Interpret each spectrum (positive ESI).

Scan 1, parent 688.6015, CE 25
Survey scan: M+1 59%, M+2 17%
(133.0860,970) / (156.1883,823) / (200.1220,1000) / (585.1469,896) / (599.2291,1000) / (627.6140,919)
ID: Ion formula C42H83KNO3+; adduct and structure open. Another ion of the same compound would help confirm this. Eluted at 13.3 min.

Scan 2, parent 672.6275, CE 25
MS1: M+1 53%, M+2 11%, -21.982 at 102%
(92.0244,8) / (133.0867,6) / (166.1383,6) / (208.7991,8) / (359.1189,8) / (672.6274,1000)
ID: Ion formula C42H83NNaO3+; adduct and structure open. Another ion of the same compound would help confirm this. Eluted at 13.4 min.

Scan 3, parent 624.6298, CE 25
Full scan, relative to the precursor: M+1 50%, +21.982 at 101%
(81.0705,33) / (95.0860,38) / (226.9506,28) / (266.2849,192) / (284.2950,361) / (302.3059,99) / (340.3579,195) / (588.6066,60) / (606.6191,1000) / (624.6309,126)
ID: Ion formula C40H82NO3+; adduct and structure open. Eluted at 13.3 min.

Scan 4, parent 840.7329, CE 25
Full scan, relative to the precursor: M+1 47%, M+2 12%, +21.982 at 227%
(86.0968,60) (C5H12N+) / (146.9816,77) / (172.9882,41) / (184.0740,38) / (266.2838,124) / (284.2943,208) / (312.3284,49) (C20H42NO+) / (345.8621,39) / (517.0063,41) / (551.8182,49) / (642.6533,48) / (657.6392,218) / (660.6669,1000) (C44H86NO2+) / (678.6731,124) (C48H86O+•) / (781.6307,231)
ID: A weak lead: HexCer 44:1;O2, C50H97NO8, [M+H]+. (p = 0.57). Eluted at 13.3 min.

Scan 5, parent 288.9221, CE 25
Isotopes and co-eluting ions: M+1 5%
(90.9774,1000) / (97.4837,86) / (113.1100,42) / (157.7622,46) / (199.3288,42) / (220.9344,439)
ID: Reads as inorganic or metal-containing ion. This scan alone may not settle the call. (p = 0.78). Eluted at 13.4 min.

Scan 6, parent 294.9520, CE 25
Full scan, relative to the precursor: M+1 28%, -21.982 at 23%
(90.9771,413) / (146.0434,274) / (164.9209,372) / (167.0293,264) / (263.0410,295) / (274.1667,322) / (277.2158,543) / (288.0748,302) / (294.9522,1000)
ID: Reads as inorganic or metal-containing ion. This scan alone may not settle the call. (p = 0.78). Eluted at 13.4 min.

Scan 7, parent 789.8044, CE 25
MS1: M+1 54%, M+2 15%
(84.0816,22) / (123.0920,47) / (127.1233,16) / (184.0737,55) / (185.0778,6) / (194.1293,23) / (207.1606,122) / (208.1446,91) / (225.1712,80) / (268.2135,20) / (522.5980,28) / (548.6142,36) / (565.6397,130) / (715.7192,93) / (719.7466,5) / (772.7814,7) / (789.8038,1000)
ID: Small ions: 127.1233 C7H15N2+, 123.0920 C7H11N2+, 84.0816 C5H10N+. Commonly read as 84.0816 (lysine or pipecolate immonium), though other structures fit. Formula: undetermined. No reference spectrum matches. Eluted at 13.4 min.

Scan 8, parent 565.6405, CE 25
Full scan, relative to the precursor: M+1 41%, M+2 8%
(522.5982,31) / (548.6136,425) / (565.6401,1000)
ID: Ion formula C38H81N2+; adduct and structure open. Eluted at 13.3 min.

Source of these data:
Source: Homo sapiens
Instrument: Thermo Q Exactive Orbitrap
Run details: blank or medium control
Material: renal cancer cells
Extract: methanol-chloroform lipid extraction
Strain: RCC4
Genotype: control shRNA (shNC)
Medium: DMEM with 10% fetal bovine serum
Method: positive ion mode
Title: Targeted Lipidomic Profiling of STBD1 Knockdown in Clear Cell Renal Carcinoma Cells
